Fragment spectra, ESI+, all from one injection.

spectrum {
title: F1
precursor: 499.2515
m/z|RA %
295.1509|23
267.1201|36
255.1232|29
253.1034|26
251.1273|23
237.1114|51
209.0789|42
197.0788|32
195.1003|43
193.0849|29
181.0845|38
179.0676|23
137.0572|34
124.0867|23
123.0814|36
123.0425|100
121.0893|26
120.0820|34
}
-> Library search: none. No confident formula. By mass alone: 120.0820 C8H10N+. Elutes at 10.9 min.

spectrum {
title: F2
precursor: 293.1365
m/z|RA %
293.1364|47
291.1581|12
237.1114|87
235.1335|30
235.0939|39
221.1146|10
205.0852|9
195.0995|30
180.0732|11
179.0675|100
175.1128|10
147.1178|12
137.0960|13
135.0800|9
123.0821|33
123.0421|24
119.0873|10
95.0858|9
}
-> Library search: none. No confident formula. By mass alone: 147.1178 C11H15+, 95.0858 C7H11+. Elutes at 11.0 min.

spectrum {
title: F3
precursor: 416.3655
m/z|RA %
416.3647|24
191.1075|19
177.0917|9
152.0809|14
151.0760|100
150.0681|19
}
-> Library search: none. Ranked ion formulas (unconfirmed): C24H51NO2P+ (71% of fragment height). Elutes at 10.7 min.

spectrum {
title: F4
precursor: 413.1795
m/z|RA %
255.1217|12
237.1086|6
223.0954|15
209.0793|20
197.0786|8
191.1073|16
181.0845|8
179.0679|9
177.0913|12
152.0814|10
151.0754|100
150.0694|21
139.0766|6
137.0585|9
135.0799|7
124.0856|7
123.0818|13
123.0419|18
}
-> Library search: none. No confident formula. By mass alone: 139.0766 C8H11O2+. Elutes at 10.8 min.

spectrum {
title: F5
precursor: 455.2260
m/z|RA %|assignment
346.1666|23|
248.0565|11|
223.0933|12|
209.0774|16|
208.0222|10|
181.0845|9|
179.0689|12|
167.9944|100|
151.0745|10|C7H12NaO2+
139.0747|11|C6H12NaO2+
137.1331|15|C10H17+
137.0606|11|
123.1177|22|C9H15+
123.0816|16|
123.0421|26|
109.1020|32|C8H13+
107.0858|11|C8H11+
95.0863|13|C7H11+
}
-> Ion C21H36NaO9+, likely [M+Na]+ of C21H36O9; structure open. Confidence 0.70. Elutes at 11.3 min.

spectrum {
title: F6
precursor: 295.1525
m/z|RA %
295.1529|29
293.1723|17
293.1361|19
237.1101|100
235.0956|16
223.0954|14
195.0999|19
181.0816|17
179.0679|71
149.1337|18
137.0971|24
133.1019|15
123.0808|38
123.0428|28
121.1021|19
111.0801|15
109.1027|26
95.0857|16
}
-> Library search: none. No confident formula. By mass alone: 149.1337 C11H17+, 137.0971 C9H13O+, 133.1019 C10H13+, 121.1021 C9H13+, 109.1027 C8H13+, 95.0857 C7H11+. Elutes at 11.3 min.

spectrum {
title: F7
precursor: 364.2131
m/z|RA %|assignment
364.2155|16|C21H34NS2+ (precursor)
307.1518|4|
237.1087|4|
193.0833|4|
169.9899|8|
168.9979|12|
167.9945|100|C7H6NS2+
}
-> Ion C21H34NS2+, likely [M+H]+ of C21H33NS2; structure open. Confidence 0.73. Elutes at 10.8 min.
Candidates for C21H33NS2 [M+H]+, with the chance of each: CCCCCCCCCCCCCCSc1nc2ccccc2s1 (in silico) (0.20) | none of these (0.80)

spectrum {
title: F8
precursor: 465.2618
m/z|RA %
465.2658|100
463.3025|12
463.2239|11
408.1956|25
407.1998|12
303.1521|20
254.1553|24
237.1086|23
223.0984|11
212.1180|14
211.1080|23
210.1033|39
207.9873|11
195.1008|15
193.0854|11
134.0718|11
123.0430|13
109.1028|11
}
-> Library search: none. No confident formula. By mass alone: 134.0718 C7H8N3+. Elutes at 10.6 min.

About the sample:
Source given for the study: food metagenome
Mass spectrometer: maXis
Preparation in this study: Ethanol extraction; C18 reversed-phase UHPLC; Bruker maXis Impact QTOF, positive polarity, LC-MS and LC-MS/MS.
Setting: Amazon food
Extract: ethanol
Food: Rice
Method: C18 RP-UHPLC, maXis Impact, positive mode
Material: food
Data set: UrbanizationGradient Foods
